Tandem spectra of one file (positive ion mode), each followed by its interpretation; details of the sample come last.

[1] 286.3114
286.3153 ... 44%; 284.2732 ... 5%; 277.1569 ... 12%; 269.2993 ... 8%; 269.2639 ... 5%; 268.3006 ... 100% "C18H38N+ (H2O lost)"; 243.1566 ... 5%; 240.0830 ... 6%; 210.9667 ... 13%; 184.0733 ... 10%; 178.1661 ... 7%; 176.0182 ... 6%; 172.9514 ... 9%; 169.0581 ... 5%; 150.0376 ... 6%; 136.9288 ... 5%; 98.9767 ... 5%; 83.0829 ... 9%
Identity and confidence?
Probably SPB 18:0;O, C18H39NO, as [M+H]+. Retention time: 7.6 min.

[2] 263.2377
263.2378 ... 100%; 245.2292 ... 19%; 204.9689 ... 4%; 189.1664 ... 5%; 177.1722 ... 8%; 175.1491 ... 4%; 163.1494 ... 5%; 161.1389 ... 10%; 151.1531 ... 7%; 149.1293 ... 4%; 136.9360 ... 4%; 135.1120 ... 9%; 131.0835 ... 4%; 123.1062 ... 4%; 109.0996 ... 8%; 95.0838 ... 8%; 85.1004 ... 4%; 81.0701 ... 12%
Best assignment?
Ion formula C18H31O+; adduct and structure open. Retention time: 7.7 min.

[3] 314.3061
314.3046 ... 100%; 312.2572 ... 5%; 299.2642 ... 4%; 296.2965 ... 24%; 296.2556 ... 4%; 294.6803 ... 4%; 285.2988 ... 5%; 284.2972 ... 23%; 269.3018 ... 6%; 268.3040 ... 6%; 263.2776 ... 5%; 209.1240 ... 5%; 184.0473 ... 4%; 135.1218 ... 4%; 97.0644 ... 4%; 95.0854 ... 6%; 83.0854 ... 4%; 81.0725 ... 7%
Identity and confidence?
Ion formula C19H40NO2+; adduct and structure open. Retention time: 7.7 min.

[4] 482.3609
482.3610 ... 100% "C24H53NO6P+ precursor"; 480.3435 ... 97%; 462.2987 ... 7%; 341.2938 ... 2%; 340.2938 ... 8%; 339.2897 ... 36% "C21H39O3+"; 314.2749 ... 2%; 313.2733 ... 19% "C19H37O3+"; 308.2970 ... 5%; 240.1009 ... 7%; 216.0650 ... 2%; 185.0766 ... 2%; 184.0744 ... 44% "C5H15NO4P+"; 181.0268 ... 7% "C5H10O5P+"; 166.0638 ... 5% "C5H13NO3P+"; 125.0000 ... 20% "C2H6O4P+"; 104.1073 ... 54% "C5H14NO+"; 86.0961 ... 11% "C5H12N+"
What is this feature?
Probably LPC O-16:0, C24H52NO6P, as [M+H]+. Retention time: 7.7 min.

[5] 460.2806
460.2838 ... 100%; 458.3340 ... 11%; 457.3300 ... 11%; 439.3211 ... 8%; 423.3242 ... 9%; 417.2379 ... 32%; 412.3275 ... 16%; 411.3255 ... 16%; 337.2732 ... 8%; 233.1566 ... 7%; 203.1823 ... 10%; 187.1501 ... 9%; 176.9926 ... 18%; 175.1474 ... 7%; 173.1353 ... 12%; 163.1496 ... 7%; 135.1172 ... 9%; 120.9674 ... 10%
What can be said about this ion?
Tentatively the lipid LPE O-16:1 (C21H44NO6P, [M+Na]+). Retention time: 7.7 min.

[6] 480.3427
480.3443 ... 100% "C24H51NO6P+ precursor"; 463.3014 ... 2%; 462.2978 ... 6%; 340.2938 ... 5%; 339.2899 ... 23% "C21H39O3+"; 313.2748 ... 3% "C19H37O3+"; 308.2935 ... 2% "C20H38NO+"; 240.1000 ... 6% "C8H19NO5P+"; 216.0605 ... 1%; 185.0774 ... 1%; 184.0743 ... 17% "C5H15NO4P+"; 181.0266 ... 3% "C5H10O5P+"; 166.0647 ... 2%; 155.0118 ... 2%; 125.0001 ... 8% "C2H6O4P+"; 105.1107 ... 1%; 104.1071 ... 17% "C5H14NO+"; 86.0964 ... 3% "C5H12N+"
Best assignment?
C24H51NO6P+; most likely C24H50NO6P as [M+H]+. No structure assigned. Class: Glycerophospholipids. Retention time: 7.8 min.

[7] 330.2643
330.2648 ... 70% "C18H36NO4+ precursor"; 319.7577 ... 6%; 313.2580 ... 16%; 312.2541 ... 95% "C18H34NO3+ (H2O lost)"; 311.3138 ... 31%; 310.3094 ... 67%; 310.1946 ... 5%; 292.3008 ... 7%; 237.2171 ... 18%; 219.2146 ... 8%; 135.1200 ... 5%; 123.1192 ... 12%; 122.1074 ... 6%; 121.1013 ... 9% "C9H13+"; 97.1012 ... 25% "C7H13+"; 83.0850 ... 11% "C6H11+"; 78.0457 ... 5%; 76.0393 ... 100% "C2H6NO2+"
Identity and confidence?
C18H36NO4+; most likely C18H35NO4 as [M+H]+. No structure assigned. Class: Carboxylic acids and derivatives. Retention time: 7.8 min.
Chance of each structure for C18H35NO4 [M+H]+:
  3-hydroxyhexadecanoyl glycine, CCCCCCCCCCCCCC(O)CC(=O)NCC(=O)O: 30%
  not listed: 70%

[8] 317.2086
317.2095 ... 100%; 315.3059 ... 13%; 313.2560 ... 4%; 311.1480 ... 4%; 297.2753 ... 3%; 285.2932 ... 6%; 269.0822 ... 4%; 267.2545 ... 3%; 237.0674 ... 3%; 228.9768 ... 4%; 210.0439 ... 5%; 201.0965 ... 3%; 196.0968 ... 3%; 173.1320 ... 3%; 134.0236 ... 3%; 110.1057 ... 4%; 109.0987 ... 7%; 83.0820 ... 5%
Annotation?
Best ion formula, uncertain: C20H29O3+. This scan alone may not settle the call. Retention time: 7.8 min.

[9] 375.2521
373.2938 ... 8%; 357.2348 ... 8%; 356.2783 ... 10%; 338.2812 ... 7%; 328.2995 ... 9%; 316.1842 ... 10%; 275.1470 ... 7%; 242.2271 ... 7%; 220.1312 ... 9%; 211.1707 ... 9% "C13H23O2+"; 192.0502 ... 7%; 191.1041 ... 9%; 151.0764 ... 100% "C9H11O2+"; 149.0062 ... 8%; 137.0454 ... 15%; 106.0488 ... 7%; 97.0997 ... 11%; 95.0860 ... 19% "C7H11+"
Identity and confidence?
Best ion formula, uncertain: C23H35O4+. Retention time: 7.8 min.

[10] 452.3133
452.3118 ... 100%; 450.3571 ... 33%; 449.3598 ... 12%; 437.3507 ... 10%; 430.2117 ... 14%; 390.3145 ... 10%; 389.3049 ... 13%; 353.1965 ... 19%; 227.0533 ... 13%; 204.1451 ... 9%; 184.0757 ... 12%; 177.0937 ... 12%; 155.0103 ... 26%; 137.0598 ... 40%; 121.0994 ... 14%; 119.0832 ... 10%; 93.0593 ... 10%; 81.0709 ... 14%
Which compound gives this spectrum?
Best ion formula, uncertain: C22H47NO6P+. This scan alone may not settle the call. Retention time: 7.8 min.

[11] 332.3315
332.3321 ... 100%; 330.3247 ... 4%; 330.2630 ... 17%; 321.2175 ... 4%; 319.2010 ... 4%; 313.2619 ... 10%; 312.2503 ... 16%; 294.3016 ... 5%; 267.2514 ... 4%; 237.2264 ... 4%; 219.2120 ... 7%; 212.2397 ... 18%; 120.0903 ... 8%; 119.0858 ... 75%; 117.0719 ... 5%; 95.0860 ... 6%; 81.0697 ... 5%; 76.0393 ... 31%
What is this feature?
Ion formula C23H42N+; adduct and structure open. This scan alone may not settle the call. Retention time: 7.8 min.

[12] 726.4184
726.4193 ... 100% "C39H61NNaO10+ precursor"; 724.5220 ... 2%; 723.4796 ... 2%; 683.4440 ... 8%; 682.4246 ... 19% "C38H61NNaO8+ (CO2 lost)"; 625.3890 ... 2%; 624.3867 ... 6%; 622.4086 ... 4%; 621.4073 ... 5% "C38H55NO6+•"; 605.3751 ... 2%; 564.3676 ... 5% "C33H51NNaO5+"; 563.3668 ... 6%; 562.3979 ... 3% "C29H56NO9+"; 561.3906 ... 6%; 504.3500 ... 2%; 503.3474 ... 15% "C32H48NaO3+"; 386.3348 ... 2%; 365.2617 ... 3%
Which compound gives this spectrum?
Best ion formula, uncertain: C39H61NNaO10+. Retention time: 7.9 min.

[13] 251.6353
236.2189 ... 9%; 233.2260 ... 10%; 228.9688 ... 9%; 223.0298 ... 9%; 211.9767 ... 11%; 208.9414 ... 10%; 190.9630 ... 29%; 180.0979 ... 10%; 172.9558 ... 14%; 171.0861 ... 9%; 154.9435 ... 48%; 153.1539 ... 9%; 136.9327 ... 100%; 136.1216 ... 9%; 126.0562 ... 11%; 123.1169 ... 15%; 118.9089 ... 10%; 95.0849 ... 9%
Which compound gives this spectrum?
Reads as inorganic or metal-containing ion. This scan alone may not settle the call. Retention time: 7.9 min.

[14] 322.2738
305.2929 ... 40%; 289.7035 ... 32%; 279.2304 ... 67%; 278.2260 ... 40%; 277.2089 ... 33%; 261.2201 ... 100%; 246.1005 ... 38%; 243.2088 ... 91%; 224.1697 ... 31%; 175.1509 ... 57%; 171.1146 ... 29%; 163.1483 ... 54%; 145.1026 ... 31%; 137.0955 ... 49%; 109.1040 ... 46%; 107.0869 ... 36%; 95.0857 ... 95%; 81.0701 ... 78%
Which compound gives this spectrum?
Ion formula C20H36NO2+; adduct and structure open. Retention time: 7.9 min.

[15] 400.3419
400.3423 ... 100% "C23H46NO4+ precursor"; 398.3428 ... 1%; 398.3029 ... 1%; 382.3384 ... 1%; 364.2860 ... 1%; 355.2199 ... 1%; 343.2851 ... 1%; 342.2795 ... 2%; 341.2678 ... 6% "C20H37O4+ (C3H9N lost)"; 316.1605 ... 1%; 299.1834 ... 1%; 239.2434 ... 2%; 173.1352 ... 1%; 144.1037 ... 6%; 123.1141 ... 1%; 109.1014 ... 1% "C8H13+"; 86.0307 ... 1%; 85.0287 ... 31% "C4H5O2+"
Identity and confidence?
Ion formula C23H46NO4+; adduct and structure open. Class: Fatty Acyls. This scan alone may not settle the call. Retention time: 7.9 min.

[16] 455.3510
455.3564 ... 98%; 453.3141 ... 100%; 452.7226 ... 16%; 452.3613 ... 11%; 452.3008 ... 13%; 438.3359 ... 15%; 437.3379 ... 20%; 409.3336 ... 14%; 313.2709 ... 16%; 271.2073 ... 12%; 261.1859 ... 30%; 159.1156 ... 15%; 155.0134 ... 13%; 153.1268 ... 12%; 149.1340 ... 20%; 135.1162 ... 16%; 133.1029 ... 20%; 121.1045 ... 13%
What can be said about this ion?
Ion formula C30H47O3+; adduct and structure open. This scan alone may not settle the call. Retention time: 8.0 min.

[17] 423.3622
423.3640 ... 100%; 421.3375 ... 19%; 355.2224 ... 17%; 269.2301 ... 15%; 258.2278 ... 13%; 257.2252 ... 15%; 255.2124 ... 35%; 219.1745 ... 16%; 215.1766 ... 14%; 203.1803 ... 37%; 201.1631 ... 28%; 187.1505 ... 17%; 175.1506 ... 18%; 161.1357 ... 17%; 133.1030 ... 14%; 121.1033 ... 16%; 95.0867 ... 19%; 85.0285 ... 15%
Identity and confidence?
Ion formula C30H47O+; adduct and structure open. Retention time: 8.0 min.

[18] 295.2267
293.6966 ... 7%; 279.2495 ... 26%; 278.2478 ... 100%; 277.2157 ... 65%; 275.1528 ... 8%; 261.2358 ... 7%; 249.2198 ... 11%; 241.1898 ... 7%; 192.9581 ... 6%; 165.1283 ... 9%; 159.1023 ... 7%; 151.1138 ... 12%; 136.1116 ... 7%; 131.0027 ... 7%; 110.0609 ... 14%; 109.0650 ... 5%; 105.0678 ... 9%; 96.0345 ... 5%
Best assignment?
C18H31O3+; most likely C18H30O3 as [M+H]+. No structure assigned. Much of the strong signal is not assigned to this ion. Retention time: 8.0 min.

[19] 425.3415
425.3418 ... 87% "C29H45O2+ precursor"; 423.3602 ... 35%; 407.3307 ... 70% "C29H43O+ (H2O lost)"; 245.1896 ... 25% "C17H25O+"; 221.1905 ... 17% "C15H25O+"; 206.1628 ... 18%; 205.1604 ... 100% "C14H21O+"; 203.1799 ... 16% "C15H23+"; 201.1631 ... 31% "C15H21+"; 193.1602 ... 16% "C13H21O+"; 187.1472 ... 24% "C14H19+"; 177.1628 ... 17% "C13H21+"; 163.1481 ... 19% "C12H19+"; 159.1161 ... 20% "C12H15+"; 145.1030 ... 16%; 131.0859 ... 15% "C10H11+"; 119.0855 ... 24% "C9H11+"; 95.0871 ... 16%
Which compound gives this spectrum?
C29H45O2+; most likely C29H44O2 as [M+H]+. No structure assigned. Class: Prenol lipids. Retention time: 8.0 min.

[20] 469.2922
469.2901 ... 47% "C22H46O8P+ precursor"; 427.3451 ... 6%; 426.3434 ... 10%; 425.3397 ... 23%; 408.3320 ... 7%; 407.3318 ... 7%; 395.2534 ... 14% "C19H40O6P+ (C3H6O2 lost)"; 327.2887 ... 8% "C20H39O3+"; 297.2799 ... 8% "C19H37O2+"; 230.0468 ... 4%; 229.0471 ... 50% "C6H14O7P+"; 206.1612 ... 5%; 205.1597 ... 25% "C14H21O+"; 187.1532 ... 6%; 173.0223 ... 34%; 155.0104 ... 100% "C3H8O5P+"; 98.9835 ... 21% "H4O4P+"; 83.0852 ... 6% "C6H11+"
Best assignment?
Tentatively the lipid LPG O-16:1 (C22H45O8P, [M+H]+). Retention time: 8.1 min.

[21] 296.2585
296.2592 ... 41% "C18H34NO2+ precursor"; 279.2354 ... 32%; 278.2484 ... 100% "C18H32NO+ (H2O lost)"; 277.2166 ... 13%; 272.1408 ... 5%; 263.1271 ... 10%; 261.2291 ... 4%; 254.1270 ... 4%; 246.9924 ... 5%; 224.2238 ... 4%; 210.9716 ... 4%; 136.9326 ... 8%; 135.0796 ... 4% "C9H11O+"; 123.1167 ... 4% "C9H15+"; 121.1013 ... 9% "C9H13+"; 110.0633 ... 6%; 105.0707 ... 5% "C8H9+"; 83.0836 ... 5%
Best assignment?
C18H34NO2+; most likely C18H33NO2 as [M+H]+. No structure assigned. Retention time: 8.1 min.

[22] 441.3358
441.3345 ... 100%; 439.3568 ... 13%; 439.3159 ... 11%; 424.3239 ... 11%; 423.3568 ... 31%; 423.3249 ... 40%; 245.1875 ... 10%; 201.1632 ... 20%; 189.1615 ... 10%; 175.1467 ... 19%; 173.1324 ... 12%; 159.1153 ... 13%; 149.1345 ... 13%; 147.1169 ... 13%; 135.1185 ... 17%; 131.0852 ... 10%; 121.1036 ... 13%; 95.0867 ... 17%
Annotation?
Ion formula C29H45O3+; adduct and structure open. Retention time: 8.1 min.

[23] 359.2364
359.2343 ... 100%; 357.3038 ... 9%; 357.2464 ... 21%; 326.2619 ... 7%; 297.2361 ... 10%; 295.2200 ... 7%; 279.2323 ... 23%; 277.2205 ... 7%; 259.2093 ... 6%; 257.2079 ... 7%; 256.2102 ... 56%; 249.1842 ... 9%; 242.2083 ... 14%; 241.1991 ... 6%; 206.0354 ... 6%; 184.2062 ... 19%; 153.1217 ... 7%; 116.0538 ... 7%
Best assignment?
Losses from the precursor: CH2O2 + H2O to 295.2200. Retention time: 8.1 min.

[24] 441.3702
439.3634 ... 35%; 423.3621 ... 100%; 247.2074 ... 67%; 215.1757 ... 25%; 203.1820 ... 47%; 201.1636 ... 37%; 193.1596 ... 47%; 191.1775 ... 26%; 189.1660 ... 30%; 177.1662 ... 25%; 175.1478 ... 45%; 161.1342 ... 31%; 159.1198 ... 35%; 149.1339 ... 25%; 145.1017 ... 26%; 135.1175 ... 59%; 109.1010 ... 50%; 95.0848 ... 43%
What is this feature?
Best ion formula, uncertain: C30H49O2+. Retention time: 8.1 min.

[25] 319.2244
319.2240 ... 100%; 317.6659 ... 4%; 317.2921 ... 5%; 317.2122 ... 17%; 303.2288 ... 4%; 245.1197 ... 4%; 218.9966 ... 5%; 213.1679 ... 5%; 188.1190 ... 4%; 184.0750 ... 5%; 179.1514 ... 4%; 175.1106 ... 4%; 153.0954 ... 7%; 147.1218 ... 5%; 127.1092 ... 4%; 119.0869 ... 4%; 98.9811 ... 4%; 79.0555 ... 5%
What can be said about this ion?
By mass alone: 119.0869 C9H11+, 79.0555 C6H7+. Retention time: 8.1 min.

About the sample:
Species: Mus musculus
MS platform: maXis
Preparation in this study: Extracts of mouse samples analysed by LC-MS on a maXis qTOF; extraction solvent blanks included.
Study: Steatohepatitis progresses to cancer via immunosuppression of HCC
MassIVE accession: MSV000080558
